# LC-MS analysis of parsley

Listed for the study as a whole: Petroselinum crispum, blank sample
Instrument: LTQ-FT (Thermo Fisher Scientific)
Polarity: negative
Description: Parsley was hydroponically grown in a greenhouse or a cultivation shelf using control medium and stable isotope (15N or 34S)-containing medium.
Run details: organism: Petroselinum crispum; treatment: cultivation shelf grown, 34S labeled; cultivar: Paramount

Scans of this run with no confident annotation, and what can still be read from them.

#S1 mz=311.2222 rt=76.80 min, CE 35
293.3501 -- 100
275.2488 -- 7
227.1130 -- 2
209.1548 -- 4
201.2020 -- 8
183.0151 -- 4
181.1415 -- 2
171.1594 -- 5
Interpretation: Ion formula probably C18H31O4-. This scan alone may not settle the call. Much of the strong signal is not assigned to this ion.

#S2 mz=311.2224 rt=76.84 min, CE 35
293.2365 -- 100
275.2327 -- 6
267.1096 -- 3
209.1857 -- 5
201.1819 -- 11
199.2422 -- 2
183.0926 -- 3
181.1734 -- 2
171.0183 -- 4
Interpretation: Ion formula probably C18H31O4-. Much of the strong signal is not assigned to this ion.

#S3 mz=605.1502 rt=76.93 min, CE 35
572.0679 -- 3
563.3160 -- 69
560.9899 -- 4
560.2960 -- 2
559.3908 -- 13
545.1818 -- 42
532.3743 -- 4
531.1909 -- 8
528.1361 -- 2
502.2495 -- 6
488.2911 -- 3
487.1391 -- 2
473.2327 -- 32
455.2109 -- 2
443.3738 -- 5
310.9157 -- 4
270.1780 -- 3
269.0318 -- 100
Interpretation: The ion is C28H29O15-. This scan alone may not settle the call. Much of the strong signal is not assigned to this ion.

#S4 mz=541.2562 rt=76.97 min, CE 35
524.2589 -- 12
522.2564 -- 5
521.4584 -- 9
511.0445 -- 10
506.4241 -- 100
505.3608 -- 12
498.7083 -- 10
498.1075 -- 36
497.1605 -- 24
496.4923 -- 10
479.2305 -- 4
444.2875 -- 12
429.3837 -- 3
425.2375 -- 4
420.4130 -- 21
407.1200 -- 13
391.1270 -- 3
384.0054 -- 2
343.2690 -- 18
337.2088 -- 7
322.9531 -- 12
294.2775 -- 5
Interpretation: Ion formula probably C28H42ClO8-. This ion alone may not settle the call. Much of the strong signal is not assigned to this ion.

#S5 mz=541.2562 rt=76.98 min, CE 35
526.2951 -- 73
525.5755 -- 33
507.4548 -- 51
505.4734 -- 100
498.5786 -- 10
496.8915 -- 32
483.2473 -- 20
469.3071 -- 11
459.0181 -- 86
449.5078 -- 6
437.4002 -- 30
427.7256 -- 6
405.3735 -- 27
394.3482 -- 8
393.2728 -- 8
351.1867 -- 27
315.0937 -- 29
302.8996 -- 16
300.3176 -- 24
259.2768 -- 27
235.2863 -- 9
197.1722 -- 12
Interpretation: Ion formula probably C28H42ClO8-. This ion alone may not settle the call. Much of the strong signal is not assigned to this ion.

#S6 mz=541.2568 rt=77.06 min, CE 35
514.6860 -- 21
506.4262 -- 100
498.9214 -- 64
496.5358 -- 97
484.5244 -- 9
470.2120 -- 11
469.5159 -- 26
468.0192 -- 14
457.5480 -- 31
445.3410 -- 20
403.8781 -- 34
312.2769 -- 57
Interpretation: Ion formula probably C28H42ClO8-. This ion alone may not settle the call. Much of the strong signal is not assigned to this ion.

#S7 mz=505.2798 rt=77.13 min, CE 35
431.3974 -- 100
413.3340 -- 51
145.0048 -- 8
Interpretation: The ion is C28H41O8-. This scan alone may not settle the call. Much of the strong signal is not assigned to this ion.

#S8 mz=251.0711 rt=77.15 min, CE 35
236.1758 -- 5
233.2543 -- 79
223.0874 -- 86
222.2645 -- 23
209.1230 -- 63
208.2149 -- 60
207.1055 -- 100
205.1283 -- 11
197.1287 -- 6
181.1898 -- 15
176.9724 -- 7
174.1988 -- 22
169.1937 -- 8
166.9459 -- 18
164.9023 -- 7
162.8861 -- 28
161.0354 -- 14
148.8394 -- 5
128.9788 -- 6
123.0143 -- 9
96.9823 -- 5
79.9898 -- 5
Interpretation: Ion formula probably C16H11O3-. This scan alone may not settle the call.

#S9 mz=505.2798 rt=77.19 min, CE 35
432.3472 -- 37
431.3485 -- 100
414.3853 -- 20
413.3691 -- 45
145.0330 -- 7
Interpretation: The ion is C28H41O8-. This scan alone may not settle the call. Much of the strong signal is not assigned to this ion.

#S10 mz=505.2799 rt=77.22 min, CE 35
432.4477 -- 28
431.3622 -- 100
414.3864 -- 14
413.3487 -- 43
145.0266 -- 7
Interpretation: Ion formula probably C28H41O8-. Much of the strong signal is not assigned to this ion.

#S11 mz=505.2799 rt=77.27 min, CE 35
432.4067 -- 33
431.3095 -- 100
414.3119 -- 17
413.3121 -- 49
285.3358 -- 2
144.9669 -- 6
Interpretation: The ion is C28H41O8-. This scan alone may not settle the call. Much of the strong signal is not assigned to this ion.

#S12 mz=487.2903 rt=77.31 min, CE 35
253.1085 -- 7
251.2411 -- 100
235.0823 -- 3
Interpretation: Ion formula probably C25H43O9-. Much of the strong signal is not assigned to this ion.

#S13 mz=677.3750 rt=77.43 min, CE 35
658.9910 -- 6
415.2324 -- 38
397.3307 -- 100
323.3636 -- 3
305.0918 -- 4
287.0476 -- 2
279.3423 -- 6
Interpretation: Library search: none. Candidate ion formulas, none certain: C27H58N4O13P- (score 0.40, explains 66%).

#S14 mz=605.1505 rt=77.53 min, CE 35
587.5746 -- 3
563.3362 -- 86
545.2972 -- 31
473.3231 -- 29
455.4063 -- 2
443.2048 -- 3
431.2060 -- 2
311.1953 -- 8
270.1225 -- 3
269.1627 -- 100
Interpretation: The ion is C28H29O15-. This scan alone may not settle the call. Much of the strong signal is not assigned to this ion.

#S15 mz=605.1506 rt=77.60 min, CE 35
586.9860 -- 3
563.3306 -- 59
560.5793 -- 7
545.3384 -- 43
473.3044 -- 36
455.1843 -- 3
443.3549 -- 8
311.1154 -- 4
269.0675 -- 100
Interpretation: Ion formula probably C28H29O15-. Much of the strong signal is not assigned to this ion.
